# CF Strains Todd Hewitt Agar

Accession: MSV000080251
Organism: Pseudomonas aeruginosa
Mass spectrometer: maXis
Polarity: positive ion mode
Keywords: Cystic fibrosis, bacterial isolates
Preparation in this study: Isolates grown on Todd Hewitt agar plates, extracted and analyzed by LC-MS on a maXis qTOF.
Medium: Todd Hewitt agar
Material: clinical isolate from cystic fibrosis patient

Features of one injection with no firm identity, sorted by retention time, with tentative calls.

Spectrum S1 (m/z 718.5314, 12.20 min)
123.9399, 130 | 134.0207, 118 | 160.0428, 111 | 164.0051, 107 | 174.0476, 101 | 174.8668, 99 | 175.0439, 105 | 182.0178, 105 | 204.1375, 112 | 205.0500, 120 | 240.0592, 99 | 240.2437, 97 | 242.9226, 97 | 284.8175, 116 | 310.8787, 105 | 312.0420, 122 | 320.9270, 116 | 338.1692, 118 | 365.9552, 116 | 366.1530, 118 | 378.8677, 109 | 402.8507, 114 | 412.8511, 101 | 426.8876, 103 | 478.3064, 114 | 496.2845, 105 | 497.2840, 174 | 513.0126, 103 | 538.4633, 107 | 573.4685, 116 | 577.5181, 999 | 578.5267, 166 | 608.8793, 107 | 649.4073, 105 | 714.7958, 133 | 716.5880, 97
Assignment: Ion formula probably C39H77NO8P+. A better scan would help confirm this.

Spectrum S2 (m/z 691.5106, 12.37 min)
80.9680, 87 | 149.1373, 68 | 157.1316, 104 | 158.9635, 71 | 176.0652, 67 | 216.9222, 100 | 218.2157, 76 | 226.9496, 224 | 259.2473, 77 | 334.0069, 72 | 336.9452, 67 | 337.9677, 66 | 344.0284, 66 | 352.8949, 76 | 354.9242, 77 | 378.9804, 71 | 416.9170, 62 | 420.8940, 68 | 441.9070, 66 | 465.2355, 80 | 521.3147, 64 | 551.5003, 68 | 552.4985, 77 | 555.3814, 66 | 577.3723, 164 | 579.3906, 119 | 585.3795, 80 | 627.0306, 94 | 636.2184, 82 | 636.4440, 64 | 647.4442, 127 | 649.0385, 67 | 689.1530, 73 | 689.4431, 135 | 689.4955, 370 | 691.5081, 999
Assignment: Ion formula probably C39H72NaO8+. This ion alone may not settle the call.

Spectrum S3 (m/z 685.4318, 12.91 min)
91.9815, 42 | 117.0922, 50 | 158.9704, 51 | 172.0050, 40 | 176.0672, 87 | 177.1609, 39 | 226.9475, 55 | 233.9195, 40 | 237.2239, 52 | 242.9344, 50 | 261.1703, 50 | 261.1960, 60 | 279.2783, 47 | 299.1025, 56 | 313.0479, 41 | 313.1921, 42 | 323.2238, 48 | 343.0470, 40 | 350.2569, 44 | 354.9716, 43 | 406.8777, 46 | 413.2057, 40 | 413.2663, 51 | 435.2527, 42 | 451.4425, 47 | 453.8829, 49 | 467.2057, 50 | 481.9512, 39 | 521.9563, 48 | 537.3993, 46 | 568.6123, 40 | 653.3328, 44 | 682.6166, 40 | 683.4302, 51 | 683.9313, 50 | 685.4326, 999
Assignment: Ion formula probably C42H63NaO4P+. This ion alone may not settle the call.

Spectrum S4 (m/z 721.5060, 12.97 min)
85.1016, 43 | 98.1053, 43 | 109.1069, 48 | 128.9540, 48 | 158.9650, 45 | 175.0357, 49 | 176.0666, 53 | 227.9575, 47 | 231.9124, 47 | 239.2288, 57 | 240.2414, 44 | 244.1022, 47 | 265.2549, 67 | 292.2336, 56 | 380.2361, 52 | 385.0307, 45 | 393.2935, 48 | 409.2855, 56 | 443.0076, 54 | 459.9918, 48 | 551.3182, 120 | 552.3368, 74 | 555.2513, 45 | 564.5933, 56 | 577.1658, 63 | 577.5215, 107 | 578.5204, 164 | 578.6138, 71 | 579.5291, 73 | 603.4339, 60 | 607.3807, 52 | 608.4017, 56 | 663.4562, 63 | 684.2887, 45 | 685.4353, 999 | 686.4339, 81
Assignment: Ion formula probably C44H70N2O4P+. This ion alone may not settle the call. Much of the strong signal is not assigned to this ion.

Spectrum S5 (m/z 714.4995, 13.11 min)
95.0863, 193 "C7H11+" | 121.0973, 102 | 135.1149, 105 | 164.0121, 338 | 164.9184, 105 | 195.0028, 146 "C3H9NaO6P+" | 198.9759, 93 | 220.2145, 103 | 247.2616, 93 | 280.2605, 87 | 301.2186, 106 | 311.2686, 85 | 313.2693, 97 | 325.8899, 96 | 373.2672, 99 | 384.6950, 93 | 415.2589, 85 | 435.1597, 85 | 441.2190, 96 | 457.6707, 96 | 460.9043, 103 | 497.2645, 100 | 538.3862, 94 "C27H57NO7P+ (loss of C10H17NaO)" | 551.4972, 199 | 551.5657, 87 | 552.3392, 93 | 552.4847, 164 | 553.3412, 93 | 573.4822, 135 "C35H66NaO4+ (loss of C2H8NO4P)" | 575.5154, 116 "C34H72O4P+ (loss of C3H2NNaO4)" | 576.5048, 88 | 577.5197, 999 | 608.3168, 110 | 610.3922, 150 | 671.4766, 216 | 714.5074, 164 "C37H74NNaO8P+ (precursor)"
Assignment: Ion formula probably C37H74NNaO8P+. A better scan would help confirm this.

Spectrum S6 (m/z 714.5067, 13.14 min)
66.0617, 96 | 83.0855, 112 "C6H11+" | 120.9671, 181 "C2H2O4P+" | 123.1207, 107 | 135.1166, 130 "C10H15+" | 163.1441, 92 | 164.0069, 142 "C2H8NNaO4P+" | 216.9222, 117 | 222.2313, 96 | 226.9537, 108 | 242.9514, 105 | 440.2131, 104 | 453.2760, 98 "C23H43NaO5P+" | 495.2660, 98 | 495.9499, 92 | 497.2722, 169 | 519.8452, 95 | 526.7073, 91 | 551.5033, 181 | 553.3326, 115 | 554.3467, 126 | 573.4861, 126 | 574.4916, 139 "C33H69NO4P+ (loss of C4H5NaO4)" | 575.5081, 223 | 576.5016, 120 "C36H66NO4+ (loss of CH8NaO4P)" | 577.5206, 999 | 577.7203, 99 | 578.5240, 112 | 609.3946, 180 | 610.3967, 117 | 647.4509, 92 | 665.4490, 127 | 669.4510, 123 | 671.4698, 118 | 673.4610, 120 | 712.4860, 108
Assignment: Probably PE 32:0, C37H74NO8P, as [M+Na]+. A better scan would help confirm this.

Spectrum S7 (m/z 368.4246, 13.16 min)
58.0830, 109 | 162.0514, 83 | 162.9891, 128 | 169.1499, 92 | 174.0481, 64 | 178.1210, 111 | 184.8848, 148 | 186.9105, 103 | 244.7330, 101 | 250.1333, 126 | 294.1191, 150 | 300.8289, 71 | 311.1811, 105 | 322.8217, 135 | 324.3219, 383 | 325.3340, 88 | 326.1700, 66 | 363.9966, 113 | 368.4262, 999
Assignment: Ion formula probably C25H54N+. A better scan would help confirm this. Much of the strong signal is not assigned to this ion.

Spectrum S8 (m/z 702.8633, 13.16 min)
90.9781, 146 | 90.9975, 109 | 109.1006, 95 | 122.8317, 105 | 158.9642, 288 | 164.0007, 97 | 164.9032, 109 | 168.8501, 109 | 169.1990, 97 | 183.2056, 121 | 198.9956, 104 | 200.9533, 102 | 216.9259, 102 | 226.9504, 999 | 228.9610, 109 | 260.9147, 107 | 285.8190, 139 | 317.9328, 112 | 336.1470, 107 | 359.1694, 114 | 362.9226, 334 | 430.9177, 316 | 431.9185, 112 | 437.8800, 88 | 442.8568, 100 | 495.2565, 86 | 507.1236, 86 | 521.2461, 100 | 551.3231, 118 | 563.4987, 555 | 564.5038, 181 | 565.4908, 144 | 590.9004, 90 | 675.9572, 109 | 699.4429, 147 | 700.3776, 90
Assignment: Reads as salt cluster ion (C7H14O21P2Na9+). A better scan would help confirm this.

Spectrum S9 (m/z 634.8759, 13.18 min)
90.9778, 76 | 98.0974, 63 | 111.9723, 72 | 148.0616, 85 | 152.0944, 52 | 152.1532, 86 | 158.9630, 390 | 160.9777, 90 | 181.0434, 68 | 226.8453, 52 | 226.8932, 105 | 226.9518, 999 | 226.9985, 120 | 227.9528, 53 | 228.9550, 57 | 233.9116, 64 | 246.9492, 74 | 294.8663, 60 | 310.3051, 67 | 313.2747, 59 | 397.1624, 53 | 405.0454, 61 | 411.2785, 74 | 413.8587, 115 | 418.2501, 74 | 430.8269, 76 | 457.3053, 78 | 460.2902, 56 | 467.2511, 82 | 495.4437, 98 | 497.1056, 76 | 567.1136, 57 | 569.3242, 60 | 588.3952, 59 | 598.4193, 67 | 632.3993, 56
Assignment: Reads as inorganic or metal-containing ion. A better scan would help confirm this.

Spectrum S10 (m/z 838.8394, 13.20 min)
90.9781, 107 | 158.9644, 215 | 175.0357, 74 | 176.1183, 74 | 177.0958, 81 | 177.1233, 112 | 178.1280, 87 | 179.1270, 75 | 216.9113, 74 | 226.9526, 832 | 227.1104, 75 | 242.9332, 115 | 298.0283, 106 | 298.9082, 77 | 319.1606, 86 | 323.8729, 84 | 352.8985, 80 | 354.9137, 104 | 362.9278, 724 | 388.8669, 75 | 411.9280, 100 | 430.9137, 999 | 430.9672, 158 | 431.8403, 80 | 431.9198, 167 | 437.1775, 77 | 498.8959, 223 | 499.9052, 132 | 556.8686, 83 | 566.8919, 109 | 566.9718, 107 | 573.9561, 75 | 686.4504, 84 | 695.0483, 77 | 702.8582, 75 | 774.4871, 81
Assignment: Reads as salt cluster ion (C12H12O24Na13+). A better scan would help confirm this.

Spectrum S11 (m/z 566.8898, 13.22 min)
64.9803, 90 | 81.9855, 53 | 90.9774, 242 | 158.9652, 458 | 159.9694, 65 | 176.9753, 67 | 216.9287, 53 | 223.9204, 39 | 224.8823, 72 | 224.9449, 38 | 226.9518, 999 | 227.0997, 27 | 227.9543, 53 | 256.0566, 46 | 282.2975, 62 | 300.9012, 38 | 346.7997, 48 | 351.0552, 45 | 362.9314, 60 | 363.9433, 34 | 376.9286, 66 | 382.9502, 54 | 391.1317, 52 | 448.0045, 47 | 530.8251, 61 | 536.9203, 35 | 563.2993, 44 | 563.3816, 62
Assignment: Reads as inorganic or metal-containing ion.
